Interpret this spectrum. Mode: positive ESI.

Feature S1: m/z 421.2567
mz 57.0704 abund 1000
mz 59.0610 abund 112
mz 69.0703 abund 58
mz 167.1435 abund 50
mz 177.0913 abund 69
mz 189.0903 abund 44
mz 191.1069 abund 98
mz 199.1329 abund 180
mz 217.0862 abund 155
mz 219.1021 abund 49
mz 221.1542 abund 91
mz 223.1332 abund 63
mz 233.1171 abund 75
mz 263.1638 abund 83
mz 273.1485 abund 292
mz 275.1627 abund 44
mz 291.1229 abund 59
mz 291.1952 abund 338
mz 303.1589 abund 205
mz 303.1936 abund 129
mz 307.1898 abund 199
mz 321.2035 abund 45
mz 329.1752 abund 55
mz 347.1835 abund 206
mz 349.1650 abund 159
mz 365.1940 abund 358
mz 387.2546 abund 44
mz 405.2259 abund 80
Best ion formula, uncertain: C24H37O6+. A better scan would help confirm this. Confidence 0.58. Retention time: 4.6 min.
Peaks: 57.0704: C4H9+ | 69.0703: C5H9+ | 167.1435: C11H19O+ | 177.0913: C11H13O2+ | 189.0903: C12H13O2+ | 191.1069: C12H15O2+ | 199.1329: C11H19O3+ | 217.0862: C13H13O3+ | 219.1021: C13H15O3+ | 221.1542: C14H21O2+ | 223.1332: C13H19O3+ | 233.1171: C14H17O3+ | 263.1638: C16H23O3+ | 273.1485: C17H21O3+ | 291.1229: C16H19O5+ | 291.1952: C18H27O3+ | 303.1589: C18H23O4+ | 307.1898: C18H27O4+ | 349.1650: C19H25O6+ (loss of C5H12) | 405.2259: C23H33O6+ (loss of CH4)

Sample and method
Source given for the study: environmental samples
Acquired on: Q Exactive
Preparation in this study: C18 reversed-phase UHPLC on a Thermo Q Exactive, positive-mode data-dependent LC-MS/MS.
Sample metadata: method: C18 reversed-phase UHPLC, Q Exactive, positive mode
Study: EMP 500 Metabolomics
